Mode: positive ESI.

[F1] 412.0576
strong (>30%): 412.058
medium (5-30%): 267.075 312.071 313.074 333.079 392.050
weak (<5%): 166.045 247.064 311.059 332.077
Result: Likely Carboxylic acid celecoxib, NS(=O)(=O)c1ccc(-n2nc(C(F)(F)F)cc2-c2ccc(C(=O)O)cc2)cc1 (C17H12F3N3O4S, [M+H]+). Retention 4.7 min.

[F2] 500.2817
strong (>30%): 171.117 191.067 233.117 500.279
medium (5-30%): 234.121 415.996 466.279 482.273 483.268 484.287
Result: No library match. Formula: undetermined. Retention 4.7 min.

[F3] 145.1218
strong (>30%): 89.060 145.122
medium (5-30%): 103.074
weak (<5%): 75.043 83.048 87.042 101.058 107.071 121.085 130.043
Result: Ion C8H17O2+, likely [M+H]+ of C8H16O2; structure open. This scan alone may not settle the call. Confidence 0.82. Retention 4.8 min.
Candidates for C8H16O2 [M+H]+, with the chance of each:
octanoate, CCCCCCCC(=O)O (0.18)
Methyl heptanoate, CCCCCCC(=O)OC (0.07)
Hexyl acetate, CCCCCCOC(C)=O (0.06)
other (0.69)
Annotated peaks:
145.122 = C8H17O2+ precursor
101.058 = C5H9O2+ (loss of C3H8)
83.048 = C5H7O+ (loss of C3H10O)

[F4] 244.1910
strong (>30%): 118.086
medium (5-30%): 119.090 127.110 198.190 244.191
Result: Ion C13H26NO3+, likely [M+H]+ of C13H25NO3; structure open. Likely class: Carboxylic acids and derivatives. This scan alone may not settle the call. Confidence 0.89. Retention 4.8 min.
Candidates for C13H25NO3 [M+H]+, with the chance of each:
ethyl (2S)-4-methyl-2-(pentanoylamino)pentanoate, CCCCC(=O)NC(CC(C)C)C(=O)OCC (0.08)
ethyl 4-methyl-2-(3-methylbutanoylamino)pentanoate, CCOC(=O)C(CC(C)C)NC(=O)CC(C)C (0.04)
other (0.88)
Annotated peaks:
244.191 = C13H26NO3+ precursor
118.086 = C5H12NO2+ (loss of C8H14O)

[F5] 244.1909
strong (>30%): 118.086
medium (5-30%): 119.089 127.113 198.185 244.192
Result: Ion C13H26NO3+, likely [M+H]+ of C13H25NO3; structure open. Likely class: Carboxylic acids and derivatives. This scan alone may not settle the call. Confidence 0.91. Retention 4.8 min.
Candidates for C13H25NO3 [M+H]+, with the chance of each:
ethyl (2S)-4-methyl-2-(pentanoylamino)pentanoate, CCCCC(=O)NC(CC(C)C)C(=O)OCC (0.09)
ethyl 4-methyl-2-(3-methylbutanoylamino)pentanoate, CCOC(=O)C(CC(C)C)NC(=O)CC(C)C (0.05)
other (0.86)
Annotated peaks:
244.192 = C13H26NO3+ precursor
198.185 = C12H24NO+ (loss of CH2O2)
118.086 = C5H12NO2+ (loss of C8H14O)

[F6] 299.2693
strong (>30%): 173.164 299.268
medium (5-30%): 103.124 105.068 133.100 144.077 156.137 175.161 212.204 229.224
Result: Ion C17H35N2O2+, likely [M+H]+ of C17H34N2O2; structure open. Retention 4.8 min.

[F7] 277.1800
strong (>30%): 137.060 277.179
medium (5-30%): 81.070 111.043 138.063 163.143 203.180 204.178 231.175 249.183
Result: Ion formula C17H25O3+; adduct and structure open. This scan alone may not settle the call. Confidence 0.97. Retention 4.8 min.
Candidates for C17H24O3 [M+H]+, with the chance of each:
shogaol, CCCCCC=CC(=O)CCc1ccc(O)c(OC)c1 (0.10)
COc1cccc(O)c1CC1C2(C)CCC(O2)C1(C)C (0.05)
other (0.85)
Annotated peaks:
277.179 = C17H25O3+ precursor
203.180 = C15H23+ (loss of C2H2O3)
137.060 = C8H9O2+ (loss of C9H16O)
111.043 = C6H7O2+ (loss of C11H18O)
81.070 = C6H9+ (loss of C11H16O3)

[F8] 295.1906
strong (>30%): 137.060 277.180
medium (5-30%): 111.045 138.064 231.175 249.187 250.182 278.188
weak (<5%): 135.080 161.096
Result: Ion C17H27O4+, likely [M+H]+ of C17H26O4; structure open. Confidence 0.74. Retention 4.8 min.
Annotated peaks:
278.188 = C17H26O3+•
277.180 = C17H25O3+ (loss of H2O)
161.096 = C11H13O+ (loss of C6H14O3)
137.060 = C8H9O2+ (loss of C9H18O2)
135.080 = C9H11O+ (loss of C8H16O3)

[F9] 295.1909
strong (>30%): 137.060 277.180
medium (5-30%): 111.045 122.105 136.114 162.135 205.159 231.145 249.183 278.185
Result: Tentative composition C17H27O4+. Confidence 0.69. Retention 4.9 min.
Annotated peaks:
277.180 = C17H25O3+ (loss of H2O)
249.183 = C16H25O2+ (loss of CH2O2)
205.159 = C14H21O+ (loss of C3H6O3)
137.060 = C8H9O2+ (loss of C9H18O2)

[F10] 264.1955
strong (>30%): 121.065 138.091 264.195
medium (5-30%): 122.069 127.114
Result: Ion C16H26NO2+, likely [M+H]+ of C16H25NO2; structure open. This scan alone may not settle the call. Confidence 0.74. Retention 4.9 min.
Annotated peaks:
264.195 = C16H26NO2+ precursor
138.091 = C8H12NO+ (loss of C8H14O)
121.065 = C8H9O+ (loss of C8H17NO)

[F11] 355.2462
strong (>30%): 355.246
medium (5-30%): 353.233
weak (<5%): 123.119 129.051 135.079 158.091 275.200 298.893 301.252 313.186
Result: Tentative composition C18H36NaO5+. Another ion of the same compound would help confirm this. Retention 4.9 min.

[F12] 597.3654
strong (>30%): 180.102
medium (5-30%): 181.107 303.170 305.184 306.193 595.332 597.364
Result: Likely Stercobilinogen, CCC1C(=O)NC(Cc2[nH]c(Cc3[nH]c(CC4NC(=O)C(C)C4CC)c(C)c3CCC(=O)O)c(CCC(=O)O)c2C)C1C (C33H48N4O6, [M+H]+). Likely class: Tetrapyrroles and derivatives. Confidence 0.70. Retention 4.9 min.
Candidates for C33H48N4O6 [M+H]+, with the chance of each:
Stercobilinogen, CCC1C(=O)NC(Cc2[nH]c(Cc3[nH]c(CC4NC(=O)C(C)C4CC)c(C)c3CCC(=O)O)c(CCC(=O)O)c2C)C1C (0.70)
other (0.30)
Annotated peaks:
597.364 = C33H49N4O6+ precursor
305.184 = C17H25N2O3+
303.170 = C17H23N2O3+
180.102 = C10H14NO2+

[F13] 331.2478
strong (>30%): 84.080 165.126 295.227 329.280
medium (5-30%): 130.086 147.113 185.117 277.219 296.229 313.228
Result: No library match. Formula: undetermined. Losses from the precursor: 2 H2O to 295.227. By mass alone: 130.086 C6H12NO2+, 84.080 C5H10N+. Retention 4.9 min.

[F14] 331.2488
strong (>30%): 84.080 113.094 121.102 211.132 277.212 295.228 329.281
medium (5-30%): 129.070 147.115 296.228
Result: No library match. Formula: undetermined. Losses from the precursor: 2 H2O to 295.228. By mass alone: 129.070 C10H9+. Retention 5.0 min.

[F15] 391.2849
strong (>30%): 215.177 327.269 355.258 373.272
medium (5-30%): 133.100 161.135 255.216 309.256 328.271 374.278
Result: Ion C24H39O4+, likely [M+H]+ of C24H38O4; structure open. Retention 5.0 min.

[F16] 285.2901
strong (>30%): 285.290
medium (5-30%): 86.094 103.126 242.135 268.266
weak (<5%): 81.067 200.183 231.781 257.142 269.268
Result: Ion C17H37N2O+, likely [M+H]+ of C17H36N2O; structure open. Retention 5.0 min.

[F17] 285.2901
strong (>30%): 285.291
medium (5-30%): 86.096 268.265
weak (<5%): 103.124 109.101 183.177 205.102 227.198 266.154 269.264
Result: Ion C17H37N2O+, likely [M+H]+ of C17H36N2O; structure open. Retention 5.0 min.

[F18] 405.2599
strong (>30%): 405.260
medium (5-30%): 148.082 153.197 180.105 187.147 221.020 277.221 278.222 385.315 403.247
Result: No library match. Formula: undetermined. Retention 5.0 min.

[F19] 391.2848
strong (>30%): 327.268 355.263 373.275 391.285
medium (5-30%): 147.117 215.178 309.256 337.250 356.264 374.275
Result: Ion formula C24H39O4+; adduct and structure open. This scan alone may not settle the call. Retention 5.0 min.

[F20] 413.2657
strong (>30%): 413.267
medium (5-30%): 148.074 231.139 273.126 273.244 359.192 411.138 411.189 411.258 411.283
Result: Tentative composition C24H38NaO4+. This scan alone may not settle the call. Retention 5.1 min.

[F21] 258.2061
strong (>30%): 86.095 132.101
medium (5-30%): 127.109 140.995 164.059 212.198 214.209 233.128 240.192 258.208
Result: Ion formula C14H28NO3+; adduct and structure open. This scan alone may not settle the call. Retention 5.1 min.

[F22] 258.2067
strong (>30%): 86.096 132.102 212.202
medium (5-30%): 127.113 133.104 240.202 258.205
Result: Tentatively GABA-C10:0, CCCCCCCCCC(=O)NCCCC(=O)O or a related isomer (C14H27NO3, [M+H]+). This scan alone may not settle the call. Confidence 0.64. Retention 5.1 min.
Candidates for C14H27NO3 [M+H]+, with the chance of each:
GABA-C10:0, CCCCCCCCCC(=O)NCCCC(=O)O (0.38)
other (0.62)
Annotated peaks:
258.205 = C14H28NO3+ precursor
132.102 = C6H14NO2+ (loss of C8H14O)
86.096 = C5H12N+ (loss of C9H16O3)

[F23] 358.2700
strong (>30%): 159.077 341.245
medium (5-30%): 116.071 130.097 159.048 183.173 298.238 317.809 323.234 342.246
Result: Tentative composition C18H36N3O4+. Retention 5.1 min.

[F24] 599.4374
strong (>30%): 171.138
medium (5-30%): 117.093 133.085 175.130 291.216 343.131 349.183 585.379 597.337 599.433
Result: Tentatively PPG (10), CC(O)COC(C)COC(C)COC(C)COC(C)COC(C)COC(C)COC(C)COC(C)COC(C)CO (C30H62O11, [M+H]+). This scan alone may not settle the call. Confidence 0.56. Retention 5.1 min.
Candidates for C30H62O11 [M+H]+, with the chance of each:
PPG (10), CC(O)COC(C)COC(C)COC(C)COC(C)COC(C)COC(C)COC(C)COC(C)COC(C)CO (0.56)
CC(O)COC(C)COC(C)COC(C)COC(C)COCC(C)OCC(C)OCC(C)OCC(C)OCC(C)O (0.15)
other (0.29)
Annotated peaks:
599.433 = C30H63O11+ precursor
291.216 = C15H31O5+
171.138 = C10H19O2+
133.085 = C6H13O3+

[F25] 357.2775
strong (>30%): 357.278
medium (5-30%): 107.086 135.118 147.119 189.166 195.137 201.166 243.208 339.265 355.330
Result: Ion formula C24H37O2+; adduct and structure open. This scan alone may not settle the call. Retention 5.1 min.

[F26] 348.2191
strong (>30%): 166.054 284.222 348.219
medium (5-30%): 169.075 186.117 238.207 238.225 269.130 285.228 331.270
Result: Tentative composition C17H34NO4S+. This scan alone may not settle the call. Retention 5.2 min.

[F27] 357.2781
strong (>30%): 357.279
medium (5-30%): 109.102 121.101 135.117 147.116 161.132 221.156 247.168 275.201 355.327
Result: Tentative composition C24H37O2+. Retention 5.2 min.

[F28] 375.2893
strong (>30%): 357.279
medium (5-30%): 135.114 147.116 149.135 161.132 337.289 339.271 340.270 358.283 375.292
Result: Ion formula C24H39O3+; adduct and structure open. Retention 5.2 min.

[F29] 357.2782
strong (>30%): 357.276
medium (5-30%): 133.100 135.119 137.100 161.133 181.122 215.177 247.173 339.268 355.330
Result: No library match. Formula: undetermined. Losses from the precursor: H2O to 339.268. Retention 5.2 min.

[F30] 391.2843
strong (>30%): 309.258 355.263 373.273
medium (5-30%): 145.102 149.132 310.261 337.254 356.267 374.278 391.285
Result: Tentatively 12-Ketolithocholic acid, CC(CCC(=O)O)C1CCC2C3CCC4CC(O)CCC4(C)C3CC(=O)C12C (C24H38O4, [M+H]+). Likely class: Steroids and steroid derivatives. Confidence 0.60. Retention 5.2 min.
Candidates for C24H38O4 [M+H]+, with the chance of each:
12-Ketolithocholic acid, CC(CCC(=O)O)C1CCC2C3CCC4CC(O)CCC4(C)C3CC(=O)C12C (0.60)
CC(CCC(=O)O)C1CCC2C3CCC4CCCCC4(C)C3C(=O)C(O)C12C (0.07)
3beta-Hydroxy-11-oxo-5beta-cholan-24-oic Acid, CC(CCC(=O)O)C1CCC2C3CCC4CC(O)CCC4(C)C3C(=O)CC12C (0.04)
3a,7k-chenodeoxy-cholic-acid, CC(CCC(=O)O)C1CCC2C3C(=O)CC4CC(O)CCC4(C)C3CCC12C (0.04)
7beta-Hydroxy-12-oxo-5beta-cholan-24-oic Acid, CC(CCC(=O)O)C1CCC2C3C(O)CC4CCCCC4(C)C3CC(=O)C12C (0.04)
other (0.21)
Annotated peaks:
391.285 = C24H39O4+ precursor
373.273 = C24H37O3+ (loss of H2O)
355.263 = C24H35O2+ (loss of 2 H2O)
309.258 = C23H33+ (loss of CH6O4)
149.132 = C11H17+
145.102 = C11H13+

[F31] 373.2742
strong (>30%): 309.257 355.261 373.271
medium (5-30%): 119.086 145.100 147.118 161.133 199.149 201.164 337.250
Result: Ion formula C24H37O3+; adduct and structure open. Retention 5.2 min.

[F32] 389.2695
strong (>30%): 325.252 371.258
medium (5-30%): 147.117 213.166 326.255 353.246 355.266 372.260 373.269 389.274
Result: Tentatively 3,12-Diketocholanic acid, CC(CCC(=O)O)C1CCC2C3CCC4CC(=O)CCC4(C)C3CC(=O)C12C or a related isomer (C24H36O4, [M+H]+). Likely class: Steroids and steroid derivatives. Confidence 0.51. Retention 5.3 min.
Candidates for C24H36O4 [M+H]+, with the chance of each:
3,12-Diketocholanic acid, CC(CCC(=O)O)C1CCC2C3CCC4CC(=O)CCC4(C)C3CC(=O)C12C (0.32)
7,12-Dioxo-5beta-cholan-24-oic acid, CC(CCC(=O)O)C1CCC2C3C(=O)CC4CCCCC4(C)C3CC(=O)C12C (0.05)
other (0.63)
Annotated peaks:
371.258 = C24H35O3+ (loss of H2O)
353.246 = C24H33O2+ (loss of 2 H2O)
325.252 = C23H33O+ (loss of CH2O2 + H2O)
147.117 = C11H15+

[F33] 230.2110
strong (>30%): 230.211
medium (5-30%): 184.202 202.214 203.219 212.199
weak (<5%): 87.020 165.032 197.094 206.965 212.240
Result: Ion formula C13H28NO2+; adduct and structure open. This scan alone may not settle the call. Retention 5.3 min.

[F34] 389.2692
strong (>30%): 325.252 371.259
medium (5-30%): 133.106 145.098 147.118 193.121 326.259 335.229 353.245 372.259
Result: Ion formula C24H37O4+; adduct and structure open. This scan alone may not settle the call. Retention 5.3 min.

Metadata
Organism or sample type: Homo sapiens
Acquired on: maXis
Study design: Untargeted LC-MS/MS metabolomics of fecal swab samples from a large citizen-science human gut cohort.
Clinical group: unhealthy (not otherwise specified)
Extract: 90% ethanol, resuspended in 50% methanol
Material: feces
Title: AmericanGut3K dataset
